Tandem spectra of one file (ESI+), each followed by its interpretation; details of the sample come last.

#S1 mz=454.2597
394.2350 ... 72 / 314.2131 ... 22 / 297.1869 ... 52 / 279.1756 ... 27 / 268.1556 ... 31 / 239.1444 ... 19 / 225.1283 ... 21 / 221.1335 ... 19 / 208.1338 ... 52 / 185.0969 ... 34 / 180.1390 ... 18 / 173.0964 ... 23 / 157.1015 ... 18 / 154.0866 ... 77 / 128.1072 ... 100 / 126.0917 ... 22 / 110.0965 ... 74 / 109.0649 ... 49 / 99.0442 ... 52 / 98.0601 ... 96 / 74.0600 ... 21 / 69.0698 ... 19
Fragments: 128.1072 C7H14NO+, 98.0601 C5H8NO+. [M+H-2H2O]+ of C27H39NO7; a weak lead is C=C1CC2(CO2)C(O)C(C=CC(C)=CCC2OC(C)C(NC(=O)C=CC(C)OC(C)=O)CC2C)O1 or something close to it. (p = 0.51). Retention time: 6.4 min.
Chance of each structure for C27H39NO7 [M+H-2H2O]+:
  C=C1CC2(CO2)C(O)C(C=CC(C)=CCC2OC(C)C(NC(=O)C=CC(C)OC(C)=O)CC2C)O1 0.32
  other 0.68

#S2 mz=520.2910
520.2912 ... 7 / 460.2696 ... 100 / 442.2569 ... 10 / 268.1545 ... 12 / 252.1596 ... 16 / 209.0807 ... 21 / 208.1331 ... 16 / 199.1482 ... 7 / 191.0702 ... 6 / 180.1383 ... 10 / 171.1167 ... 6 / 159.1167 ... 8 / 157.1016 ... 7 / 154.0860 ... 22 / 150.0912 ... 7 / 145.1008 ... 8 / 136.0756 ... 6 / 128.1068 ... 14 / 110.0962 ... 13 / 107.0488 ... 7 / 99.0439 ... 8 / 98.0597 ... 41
Neutral losses: C2H4O2 to 460.2696. [M+H]+ of C28H41NO8; a weak lead is CC(=O)OC(C)C=CC(=O)NC1CC(C)C(CC=C(C)C=CC2OC(CC=O)CC3(CO3)C2O)OC1C or something close to it. (p = 0.51). Retention time: 6.6 min.
Chance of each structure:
  Thailanstatin D, CC(=O)OC(C)C=CC(=O)NC1CC(C)C(CC=C(C)C=CC2CC3(CO3)CC(CC(=O)O)O2)OC1C as [M+H]+ 0.20
  CC(=O)OC(C)C=CC(=O)NC1CC(C)C(CC=C(C)C=CC2OC(CC(=O)O)CC(CO)C2O)OC1C as [M+H-H2O]+ 0.04
  CC(=O)OC(C)C=CC(=O)NC1CC(C)C(CC=C(C)C=CC2OC(CC=O)CC3(CO3)C2O)OC1C as [M+H]+ 0.04
  other 0.72

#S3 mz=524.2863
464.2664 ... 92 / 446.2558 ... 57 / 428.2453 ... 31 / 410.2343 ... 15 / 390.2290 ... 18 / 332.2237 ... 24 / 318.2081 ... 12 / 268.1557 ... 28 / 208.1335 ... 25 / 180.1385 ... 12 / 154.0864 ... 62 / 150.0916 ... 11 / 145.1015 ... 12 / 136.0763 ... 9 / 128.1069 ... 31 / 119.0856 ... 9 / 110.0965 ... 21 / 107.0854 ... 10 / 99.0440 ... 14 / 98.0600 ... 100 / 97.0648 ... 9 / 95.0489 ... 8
C27H42NO9+; most likely C27H41NO9 as [M+H]+. No structure assigned. (p = 0.89). Retention time: 6.2 min.
Chance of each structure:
  CC(=O)OC(C)C=CC(=O)NC1CC(C)C(CC=C(C)C=CC2OC(C)(O)C(O)C3(CO3)C2O)OC1C as [M+H]+ 0.18
  CC(=O)OC(C)C=CC(=O)NC1CC(C)C(CC=C(C)C=CC2OC(C)(O)C(O)C(O)(CO)C2O)OC1C as [M+H-H2O]+ 0.09
  other 0.73

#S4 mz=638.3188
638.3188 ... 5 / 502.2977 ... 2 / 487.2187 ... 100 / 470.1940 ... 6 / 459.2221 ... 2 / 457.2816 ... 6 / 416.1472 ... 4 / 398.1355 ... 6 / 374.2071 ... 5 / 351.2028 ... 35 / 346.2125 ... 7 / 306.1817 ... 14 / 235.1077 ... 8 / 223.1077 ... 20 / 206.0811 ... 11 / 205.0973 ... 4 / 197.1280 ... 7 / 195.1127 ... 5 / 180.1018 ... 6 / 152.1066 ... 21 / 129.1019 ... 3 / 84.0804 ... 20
C33H44N5O8+; most likely C33H43N5O8 as [M+H]+. No structure assigned. (p = 0.84). Retention time: 6.6 min.

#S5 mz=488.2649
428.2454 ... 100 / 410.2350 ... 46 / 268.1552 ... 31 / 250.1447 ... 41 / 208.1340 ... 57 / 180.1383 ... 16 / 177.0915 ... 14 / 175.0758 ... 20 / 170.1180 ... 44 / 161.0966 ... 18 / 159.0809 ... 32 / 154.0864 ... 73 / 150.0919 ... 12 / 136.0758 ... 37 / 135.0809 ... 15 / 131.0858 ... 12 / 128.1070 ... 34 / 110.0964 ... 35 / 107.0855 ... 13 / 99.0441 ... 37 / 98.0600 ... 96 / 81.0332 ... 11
Composition C27H38NO7+; not identified further. (p = 1.00). Retention time: 6.2 min.

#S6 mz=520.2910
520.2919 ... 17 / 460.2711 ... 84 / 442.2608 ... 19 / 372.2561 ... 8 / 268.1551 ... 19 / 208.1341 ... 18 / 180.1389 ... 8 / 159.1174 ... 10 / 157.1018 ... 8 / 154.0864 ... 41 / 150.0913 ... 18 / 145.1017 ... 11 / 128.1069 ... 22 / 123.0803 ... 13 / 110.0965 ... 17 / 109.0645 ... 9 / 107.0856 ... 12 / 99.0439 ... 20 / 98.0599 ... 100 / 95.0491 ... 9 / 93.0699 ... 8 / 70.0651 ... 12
Fragment formulas: 460.2711 C26H38NO6+, 154.0864 C8H12NO2+, 98.0599 C5H8NO+. [M+H]+ of C28H41NO8; a weak lead is CC(=O)OC(C)C=CC(=O)NC1CC(C)C(CC=C(C)C=CC2OC(CC=O)CC3(CO3)C2O)OC1C or something close to it. (p = 0.51). Retention time: 6.5 min.
Chance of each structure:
  Thailanstatin D, CC(=O)OC(C)C=CC(=O)NC1CC(C)C(CC=C(C)C=CC2CC3(CO3)CC(CC(=O)O)O2)OC1C as [M+H]+ 0.20
  CC(=O)OC(C)C=CC(=O)NC1CC(C)C(CC=C(C)C=CC2OC(CC(=O)O)CC(CO)C2O)OC1C as [M+H-H2O]+ 0.04
  CC(=O)OC(C)C=CC(=O)NC1CC(C)C(CC=C(C)C=CC2OC(CC=O)CC3(CO3)C2O)OC1C as [M+H]+ 0.04
  other 0.72

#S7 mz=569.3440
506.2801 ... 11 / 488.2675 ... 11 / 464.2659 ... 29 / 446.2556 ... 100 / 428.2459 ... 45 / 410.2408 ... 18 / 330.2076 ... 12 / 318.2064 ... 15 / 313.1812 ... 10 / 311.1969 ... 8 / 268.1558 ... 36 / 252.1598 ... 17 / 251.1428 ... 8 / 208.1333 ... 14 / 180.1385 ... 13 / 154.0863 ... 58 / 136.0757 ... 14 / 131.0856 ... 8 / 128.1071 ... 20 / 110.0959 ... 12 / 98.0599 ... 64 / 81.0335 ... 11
C29H49N2O9+; most likely C29H45NO9 as [M+NH4]+. No structure assigned. (p = 0.96). Retention time: 6.6 min.

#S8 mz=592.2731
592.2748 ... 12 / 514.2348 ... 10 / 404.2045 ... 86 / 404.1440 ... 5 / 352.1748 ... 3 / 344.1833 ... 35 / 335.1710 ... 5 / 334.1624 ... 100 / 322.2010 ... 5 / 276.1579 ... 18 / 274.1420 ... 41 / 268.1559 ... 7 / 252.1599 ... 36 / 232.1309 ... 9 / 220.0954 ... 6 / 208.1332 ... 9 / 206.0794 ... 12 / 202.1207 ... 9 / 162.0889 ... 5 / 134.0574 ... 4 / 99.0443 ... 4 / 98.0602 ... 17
Best ion formula, uncertain: C28H43NNaO11+. Another ion of the same compound would help confirm this. (p = 0.80). Retention time: 6.3 min.

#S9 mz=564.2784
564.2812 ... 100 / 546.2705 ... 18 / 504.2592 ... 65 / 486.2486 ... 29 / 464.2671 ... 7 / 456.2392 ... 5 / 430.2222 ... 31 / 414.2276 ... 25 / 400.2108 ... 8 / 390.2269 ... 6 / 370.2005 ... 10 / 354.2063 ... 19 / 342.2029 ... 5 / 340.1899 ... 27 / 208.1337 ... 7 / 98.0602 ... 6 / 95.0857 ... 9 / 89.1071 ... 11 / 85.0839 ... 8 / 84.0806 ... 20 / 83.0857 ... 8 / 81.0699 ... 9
Fragment formulas: 504.2592 C27H38NO8+, 486.2486 C27H36NO7+, 430.2222 C24H32NO6+, 414.2276 C24H32NO5+, 84.0806 C5H10N+, 81.0699 C6H9+. [M+Na]+ of C27H43NO10; a weak lead is CC(=O)OC(C)C=CC(=O)NC1CC(C)C(CC=C(C)C=CC2OC(C)(O)C(O)C(O)(CO)C2O)OC1C or something close to it. (p = 0.51). Retention time: 6.3 min.
Chance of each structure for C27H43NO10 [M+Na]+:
  CC(=O)OC(C)C=CC(=O)NC1CC(C)C(CC=C(C)C=CC2OC(C)(O)C(O)C(O)(CO)C2O)OC1C 0.37
  other 0.63

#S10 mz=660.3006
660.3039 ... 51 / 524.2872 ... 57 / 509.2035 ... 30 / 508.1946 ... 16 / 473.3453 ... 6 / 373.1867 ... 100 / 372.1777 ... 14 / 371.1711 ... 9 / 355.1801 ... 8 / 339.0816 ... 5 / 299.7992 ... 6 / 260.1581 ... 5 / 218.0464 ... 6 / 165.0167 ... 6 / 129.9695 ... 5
C33H43N5NaO8+; most likely C33H43N5O8 as [M+Na]+. No structure assigned. Another ion of the same compound would help confirm this. (p = 0.78). Retention time: 6.6 min.

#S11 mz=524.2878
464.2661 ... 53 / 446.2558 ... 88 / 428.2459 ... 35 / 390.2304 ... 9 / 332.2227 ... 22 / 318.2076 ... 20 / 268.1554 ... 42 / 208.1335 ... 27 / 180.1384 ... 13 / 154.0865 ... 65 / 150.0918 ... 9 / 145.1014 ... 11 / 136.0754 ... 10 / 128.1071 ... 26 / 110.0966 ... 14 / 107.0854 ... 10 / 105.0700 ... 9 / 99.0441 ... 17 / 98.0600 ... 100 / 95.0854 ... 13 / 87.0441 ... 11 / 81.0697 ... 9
Neutral losses: C2H4O2 to 464.2661. Assigned ions: 464.2661 C25H38NO7+, 268.1554 C14H22NO4+, 154.0865 C8H12NO2+, 98.0600 C5H8NO+. C27H42NO9+; most likely C27H41NO9 as [M+H]+. No structure assigned. (p = 0.89). Retention time: 6.5 min.
Chance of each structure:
  CC(=O)OC(C)C=CC(=O)NC1CC(C)C(CC=C(C)C=CC2OC(C)(O)C(O)C3(CO3)C2O)OC1C as [M+H]+ 0.18
  CC(=O)OC(C)C=CC(=O)NC1CC(C)C(CC=C(C)C=CC2OC(C)(O)C(O)C(O)(CO)C2O)OC1C as [M+H-H2O]+ 0.09
  other 0.73

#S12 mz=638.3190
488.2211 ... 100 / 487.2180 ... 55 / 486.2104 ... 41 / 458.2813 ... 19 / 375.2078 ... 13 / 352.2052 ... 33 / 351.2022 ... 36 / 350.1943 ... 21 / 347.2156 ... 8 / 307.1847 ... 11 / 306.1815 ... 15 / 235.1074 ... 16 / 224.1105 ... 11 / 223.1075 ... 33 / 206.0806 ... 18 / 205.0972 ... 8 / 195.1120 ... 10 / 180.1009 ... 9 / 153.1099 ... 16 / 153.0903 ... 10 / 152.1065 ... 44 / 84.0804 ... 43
C33H44N5O8+; most likely C33H43N5O8 as [M+H]+. No structure assigned. This scan alone may not settle the call. (p = 0.78). Retention time: 6.6 min.

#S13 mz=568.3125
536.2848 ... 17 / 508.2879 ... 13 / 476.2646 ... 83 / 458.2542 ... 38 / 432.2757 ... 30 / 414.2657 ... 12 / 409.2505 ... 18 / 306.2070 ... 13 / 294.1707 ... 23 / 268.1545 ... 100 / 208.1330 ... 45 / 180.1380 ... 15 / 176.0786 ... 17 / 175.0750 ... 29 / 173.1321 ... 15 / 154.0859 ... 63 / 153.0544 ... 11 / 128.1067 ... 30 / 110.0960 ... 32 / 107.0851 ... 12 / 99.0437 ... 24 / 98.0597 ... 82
Neutral losses: CH4O to 536.2848. C29H46NO10+; most likely C29H45NO10 as [M+H]+. No structure assigned. (p = 0.83). Retention time: 6.5 min.

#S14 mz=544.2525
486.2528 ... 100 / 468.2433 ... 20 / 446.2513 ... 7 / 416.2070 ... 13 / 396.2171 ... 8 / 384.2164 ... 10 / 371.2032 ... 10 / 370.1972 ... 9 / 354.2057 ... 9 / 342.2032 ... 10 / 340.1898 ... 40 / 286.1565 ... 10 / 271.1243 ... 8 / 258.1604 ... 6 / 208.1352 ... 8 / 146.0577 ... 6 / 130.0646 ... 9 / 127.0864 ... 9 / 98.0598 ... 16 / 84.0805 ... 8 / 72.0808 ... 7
Main product ions: 340.1898 C21H26NO3+, 98.0598 C5H8NO+. C27H39NNaO9+; most likely C27H39NO9 as [M+Na]+. No structure assigned. Retention time: 6.4 min.

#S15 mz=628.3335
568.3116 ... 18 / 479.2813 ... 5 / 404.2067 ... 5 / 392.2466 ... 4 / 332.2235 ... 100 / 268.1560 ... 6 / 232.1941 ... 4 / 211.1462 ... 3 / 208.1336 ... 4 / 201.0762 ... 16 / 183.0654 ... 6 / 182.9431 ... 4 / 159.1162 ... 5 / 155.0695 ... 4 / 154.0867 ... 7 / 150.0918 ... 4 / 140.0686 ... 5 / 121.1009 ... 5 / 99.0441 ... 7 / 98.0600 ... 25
Neutral losses: C2H4O2 to 568.3116. C31H50NO12+; most likely C31H49NO12 as [M+H]+. No structure assigned. Retention time: 6.2 min.

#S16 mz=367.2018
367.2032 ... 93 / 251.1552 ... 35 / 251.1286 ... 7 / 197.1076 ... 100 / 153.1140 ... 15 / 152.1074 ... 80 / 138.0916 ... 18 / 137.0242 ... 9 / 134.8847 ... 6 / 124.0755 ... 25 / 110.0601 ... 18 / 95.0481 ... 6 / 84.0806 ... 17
C22H27N2O3+; most likely C22H26N2O3 as [M+H]+. No structure assigned. (p = 0.70). Retention time: 6.7 min.

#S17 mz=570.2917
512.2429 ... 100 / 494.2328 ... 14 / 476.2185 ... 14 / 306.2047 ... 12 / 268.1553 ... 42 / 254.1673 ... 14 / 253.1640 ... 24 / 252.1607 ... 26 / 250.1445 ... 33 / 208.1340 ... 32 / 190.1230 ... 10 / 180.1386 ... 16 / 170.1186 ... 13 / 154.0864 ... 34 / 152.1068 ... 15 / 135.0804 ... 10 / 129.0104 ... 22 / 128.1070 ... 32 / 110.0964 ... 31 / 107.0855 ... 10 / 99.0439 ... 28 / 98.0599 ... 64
Best ion formula, uncertain: C28H44NO11+. (p = 0.82). Retention time: 6.3 min.

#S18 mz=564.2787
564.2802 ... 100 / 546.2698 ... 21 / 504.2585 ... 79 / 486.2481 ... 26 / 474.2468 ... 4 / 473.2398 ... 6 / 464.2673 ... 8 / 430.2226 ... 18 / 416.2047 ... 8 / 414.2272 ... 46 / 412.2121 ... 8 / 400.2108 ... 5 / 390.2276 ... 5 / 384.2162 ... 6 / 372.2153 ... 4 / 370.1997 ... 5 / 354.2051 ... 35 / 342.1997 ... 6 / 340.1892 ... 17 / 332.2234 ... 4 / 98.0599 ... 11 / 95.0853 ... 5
Fragment formulas: 414.2272 C24H32NO5+, 354.2051 C20H29NNaO3+. [M+Na]+ of C27H43NO10; a weak lead is CC(=O)OC(C)C=CC(=O)NC1CC(C)C(CC=C(C)C=CC2OC(C)(O)C(O)C(O)(CO)C2O)OC1C or something close to it. (p = 0.51). Retention time: 6.4 min.
Chance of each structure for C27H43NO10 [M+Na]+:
  CC(=O)OC(C)C=CC(=O)NC1CC(C)C(CC=C(C)C=CC2OC(C)(O)C(O)C(O)(CO)C2O)OC1C 0.37
  other 0.63

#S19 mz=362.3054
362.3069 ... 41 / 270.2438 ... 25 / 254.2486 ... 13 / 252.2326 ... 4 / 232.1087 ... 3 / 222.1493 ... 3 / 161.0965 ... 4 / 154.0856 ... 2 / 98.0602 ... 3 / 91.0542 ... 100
Fragment formulas: 270.2438 C16H32NO2+, 254.2486 C16H32NO+, 91.0542 C7H7+. Likely C[N+](C)(CCCCCCCCCCCCCC(=O)O)Cc1ccccc1 or a close isomer (C23H40NO2, [M]+). (p = 0.80). Retention time: 6.4 min.
Chance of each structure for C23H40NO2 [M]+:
  C[N+](C)(CCCCCCCCCCCCCC(=O)O)Cc1ccccc1 0.80
  other 0.20

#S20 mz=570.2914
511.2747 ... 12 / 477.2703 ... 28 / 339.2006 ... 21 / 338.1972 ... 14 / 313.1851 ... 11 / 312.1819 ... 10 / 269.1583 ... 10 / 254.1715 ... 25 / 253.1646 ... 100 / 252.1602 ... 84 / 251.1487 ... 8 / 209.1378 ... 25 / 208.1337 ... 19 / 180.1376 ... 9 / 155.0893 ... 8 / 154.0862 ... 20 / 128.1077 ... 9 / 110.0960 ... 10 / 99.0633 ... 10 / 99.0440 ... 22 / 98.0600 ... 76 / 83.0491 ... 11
Best ion formula, uncertain: C28H44NO11+. (p = 0.82). Retention time: 6.3 min.

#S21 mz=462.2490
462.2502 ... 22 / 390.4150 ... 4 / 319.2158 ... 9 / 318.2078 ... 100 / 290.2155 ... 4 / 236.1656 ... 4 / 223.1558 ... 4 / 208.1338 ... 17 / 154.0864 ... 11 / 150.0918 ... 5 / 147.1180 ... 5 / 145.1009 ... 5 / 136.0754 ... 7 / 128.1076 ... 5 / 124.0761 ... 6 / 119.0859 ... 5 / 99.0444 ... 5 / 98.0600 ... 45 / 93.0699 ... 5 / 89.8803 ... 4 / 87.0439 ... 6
Composition C25H36NO7+; not identified further. Retention time: 6.3 min.

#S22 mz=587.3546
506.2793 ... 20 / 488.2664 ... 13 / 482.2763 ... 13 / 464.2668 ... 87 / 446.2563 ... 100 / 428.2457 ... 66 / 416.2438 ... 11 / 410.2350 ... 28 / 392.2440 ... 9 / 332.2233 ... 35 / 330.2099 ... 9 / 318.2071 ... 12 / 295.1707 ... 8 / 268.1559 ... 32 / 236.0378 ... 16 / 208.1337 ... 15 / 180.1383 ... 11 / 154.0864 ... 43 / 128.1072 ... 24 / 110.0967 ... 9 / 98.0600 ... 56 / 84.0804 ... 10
By mass alone: 154.0864 C8H12NO2+, 128.1072 C7H14NO+, 110.0967 C7H12N+, 98.0600 C5H8NO+, 84.0804 C5H10N+. No formula scored well. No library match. Retention time: 6.3 min.

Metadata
Organism: Burkholderia
Instrument: Orbitrap ID-X
Method: Orbitrap ID-X LC-MS/MS
Extract: butanol
Medium: M9
Title: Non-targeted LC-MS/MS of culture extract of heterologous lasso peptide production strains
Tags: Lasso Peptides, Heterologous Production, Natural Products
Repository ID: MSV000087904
